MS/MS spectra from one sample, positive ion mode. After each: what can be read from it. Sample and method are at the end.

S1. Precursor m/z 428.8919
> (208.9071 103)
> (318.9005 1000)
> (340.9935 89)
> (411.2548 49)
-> Reads as inorganic or metal-containing ion. This scan alone may not settle the call. Confidence 0.78. tR 89.2 min.

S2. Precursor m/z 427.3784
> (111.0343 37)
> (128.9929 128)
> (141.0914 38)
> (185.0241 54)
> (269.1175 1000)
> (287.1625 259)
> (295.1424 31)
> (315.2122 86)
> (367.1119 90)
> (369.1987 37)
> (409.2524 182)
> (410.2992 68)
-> Tentative composition C26H51O4+. Some main peaks are unassigned, so the spectrum may be mixed. tR 89.2 min.

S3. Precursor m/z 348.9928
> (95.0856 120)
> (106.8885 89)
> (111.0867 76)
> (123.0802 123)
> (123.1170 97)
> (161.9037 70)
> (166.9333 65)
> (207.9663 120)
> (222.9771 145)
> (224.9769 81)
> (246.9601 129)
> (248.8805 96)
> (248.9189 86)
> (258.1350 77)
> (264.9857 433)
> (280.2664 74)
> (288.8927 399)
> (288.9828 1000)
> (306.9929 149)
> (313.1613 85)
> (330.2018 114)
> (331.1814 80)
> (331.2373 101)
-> Reads as inorganic or metal-containing ion. Confidence 0.80. tR 89.4 min.

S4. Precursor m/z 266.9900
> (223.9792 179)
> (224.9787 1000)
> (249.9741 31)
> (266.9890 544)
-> Reads as inorganic or metal-containing ion. Confidence 0.80. tR 89.5 min.

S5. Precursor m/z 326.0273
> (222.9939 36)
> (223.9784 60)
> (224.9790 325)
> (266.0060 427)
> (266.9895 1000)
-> Reads as inorganic or metal-containing ion. This scan alone may not settle the call. Confidence 0.78. tR 89.5 min.

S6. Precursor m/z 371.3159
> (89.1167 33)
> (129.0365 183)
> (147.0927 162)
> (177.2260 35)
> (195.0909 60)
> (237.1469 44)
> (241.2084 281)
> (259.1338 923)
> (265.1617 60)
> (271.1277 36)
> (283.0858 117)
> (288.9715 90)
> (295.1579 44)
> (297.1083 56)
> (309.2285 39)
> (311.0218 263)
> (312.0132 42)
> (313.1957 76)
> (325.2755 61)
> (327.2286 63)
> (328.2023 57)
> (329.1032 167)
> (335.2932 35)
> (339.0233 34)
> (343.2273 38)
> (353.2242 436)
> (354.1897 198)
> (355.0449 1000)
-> Composition C22H43O4+; not identified further. This scan alone may not settle the call. Some main peaks are unassigned, so the spectrum may be mixed. tR 89.6 min.

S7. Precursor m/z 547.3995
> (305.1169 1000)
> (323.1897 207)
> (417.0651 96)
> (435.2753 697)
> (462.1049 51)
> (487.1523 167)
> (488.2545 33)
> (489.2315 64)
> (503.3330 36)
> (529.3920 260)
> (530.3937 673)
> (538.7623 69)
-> Composition C33H55O6+; not identified further. This scan alone may not settle the call. tR 89.7 min.

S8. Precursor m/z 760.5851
> (183.9913 1000) (C7H5O4P+•)
> (281.0640 50)
> (504.1319 38)
> (505.1385 63)
> (547.4056 75)
> (700.3676 37)
> (742.6193 99)
> (743.5607 83) (C42H80O8P+ loss of NH3)
-> Tentative composition C42H83NO8P+. Confidence 0.84. tR 89.8 min.

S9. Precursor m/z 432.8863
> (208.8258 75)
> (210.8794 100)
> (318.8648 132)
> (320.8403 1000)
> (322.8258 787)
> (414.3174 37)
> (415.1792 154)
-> Reads as inorganic or metal-containing ion. Confidence 0.65. tR 89.8 min.

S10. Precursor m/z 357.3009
> (95.0850 53) (C7H11+)
> (97.1013 43) (C7H13+)
> (109.1017 81) (C8H13+)
> (112.8716 40)
> (115.0392 1000) (C5H7O3+)
> (124.9155 41)
> (133.0497 84) (C5H9O4+)
> (145.0268 51)
> (149.1325 52) (C11H17+)
> (163.0393 47)
> (200.0944 44)
> (205.9638 71)
> (207.9727 91)
> (216.9245 49)
> (240.9431 63)
> (269.1361 48)
> (274.9691 64)
> (285.0135 54)
> (287.0062 156)
> (296.2939 52)
> (296.9220 81)
> (314.9285 59)
> (315.0118 144)
> (315.2112 44)
> (317.0159 120)
> (332.9353 79)
> (339.2327 65)
> (357.2973 155) (C21H41O4+ (precursor))
-> Ion C21H41O4+, likely [M+H]+ of C21H40O4; structure open. Confidence 0.78. tR 89.8 min.
Ranked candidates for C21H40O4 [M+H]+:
5-hexadecoxy-5-oxopentanoic acid, CCCCCCCCCCCCCCCCOC(=O)CCCC(=O)O (0.13)
bis(2-ethylhexyl) pentanedioate, CCCCC(CC)COC(=O)CCCC(=O)OCC(CC)CCCC (0.07)
other (0.80)

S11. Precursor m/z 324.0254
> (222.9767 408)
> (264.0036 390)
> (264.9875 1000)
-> Mass differences fit C2H4O2 to 264.0036. Tentative formulas, best first: C8H16KNO8P+ (100% of fragment height). tR 89.9 min.

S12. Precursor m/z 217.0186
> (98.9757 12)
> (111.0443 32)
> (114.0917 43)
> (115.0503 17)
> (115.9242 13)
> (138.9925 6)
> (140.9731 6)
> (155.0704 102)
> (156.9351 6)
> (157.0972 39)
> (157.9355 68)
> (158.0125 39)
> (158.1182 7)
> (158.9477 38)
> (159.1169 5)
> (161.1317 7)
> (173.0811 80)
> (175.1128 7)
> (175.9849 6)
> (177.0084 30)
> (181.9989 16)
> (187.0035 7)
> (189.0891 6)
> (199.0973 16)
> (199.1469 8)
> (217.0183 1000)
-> Fragments with one fitting formula: 111.0443 C6H7O2+. tR 89.9 min.

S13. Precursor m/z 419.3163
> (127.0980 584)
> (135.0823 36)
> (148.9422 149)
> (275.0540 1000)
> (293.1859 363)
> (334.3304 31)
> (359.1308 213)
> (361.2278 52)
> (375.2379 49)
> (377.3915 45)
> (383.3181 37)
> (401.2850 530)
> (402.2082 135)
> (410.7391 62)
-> Tentative composition C26H43O4+. This scan alone may not settle the call. Some main peaks are unassigned, so the spectrum may be mixed. tR 90.0 min.

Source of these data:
Source: Homo sapiens
Mass spectrometer: LTQ Orbitrap Velos
Sample metadata: time: 12 h; method: lipidomics LC-MS/MS, positive mode, C18 column, LTQ Orbitrap Velos; extract: MPLEx chloroform/methanol, organic phase (lipids); material: cultured lung cells, lipid extract; strain: Calu-3; treatment: pandemic H1N1 influenza virus (Cal04)
Data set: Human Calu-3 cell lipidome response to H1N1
Keywords: omics, lipidomics, H7N9
